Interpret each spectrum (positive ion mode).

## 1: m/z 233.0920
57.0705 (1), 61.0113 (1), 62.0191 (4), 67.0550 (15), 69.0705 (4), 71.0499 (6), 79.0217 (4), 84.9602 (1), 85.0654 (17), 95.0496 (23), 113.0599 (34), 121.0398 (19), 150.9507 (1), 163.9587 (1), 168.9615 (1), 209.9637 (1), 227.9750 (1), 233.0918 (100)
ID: Best ion formula, uncertain: C12H13N2O3+. RT = 0.9 min.
Peak formulas, by exact mass: m/z 57.0705 C4H9+ (C8H4N2O3 lost); m/z 67.0550 C5H7+ (C7H6N2O3 lost); m/z 69.0705 C5H9+ (C7H4N2O3 lost); m/z 71.0499 C4H7O+ (C8H6N2O2 lost); m/z 85.0654 C5H9O+ (C7H4N2O2 lost); m/z 95.0496 C6H7O+ (C6H6N2O2 lost); m/z 113.0599 C6H9O2+ (C6H4N2O lost); m/z 121.0398 C6H5N2O+ (C6H8O2 lost); m/z 233.0918 precursor

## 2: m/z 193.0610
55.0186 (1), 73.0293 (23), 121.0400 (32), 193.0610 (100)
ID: C9H9N2O3+; most likely C9H8N2O3 as [M+H]+. No structure assigned. RT = 0.4 min.
Peak formulas, by exact mass: m/z 73.0293 C3H5O2+ (C6H4N2O lost); m/z 121.0400 C6H5N2O+ (C3H4O2 lost); m/z 193.0610 precursor

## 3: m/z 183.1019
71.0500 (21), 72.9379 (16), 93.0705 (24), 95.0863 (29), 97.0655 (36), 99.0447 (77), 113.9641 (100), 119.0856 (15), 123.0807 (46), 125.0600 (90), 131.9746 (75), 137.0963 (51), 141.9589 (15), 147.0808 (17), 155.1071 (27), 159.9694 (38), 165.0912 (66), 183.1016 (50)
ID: C10H15O3+; most likely C10H14O3 as [M+H]+. No structure assigned. RT = 1.0 min.
Peak formulas, by exact mass: m/z 71.0500 C4H7O+ (C6H8O2 lost); m/z 93.0705 C7H9+ (C3H6O3 lost); m/z 95.0863 C7H11+ (C3H4O3 lost); m/z 97.0655 C6H9O+ (C4H6O2 lost); m/z 99.0447 C5H7O2+ (C5H8O lost); m/z 119.0856 C9H11+ (CH2O2 + H2O lost); m/z 123.0807 C8H11O+ (C2H4O2 lost); m/z 125.0600 C7H9O2+ (C3H6O lost); m/z 137.0963 C9H13O+ (CH2O2 lost); m/z 147.0808 C10H11O+ (2 H2O lost); m/z 155.1071 C9H15O2+ (CO lost); m/z 165.0912 C10H13O2+ (H2O lost); m/z 183.1016 precursor

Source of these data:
Sample origin: Mallotus paniculatus
Acquired on: Q Exactive
Material: leaves
Extract: ethyl acetate (100%)
Method: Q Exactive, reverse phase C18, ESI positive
Dataset: sdiv ecometabolomics toydataset
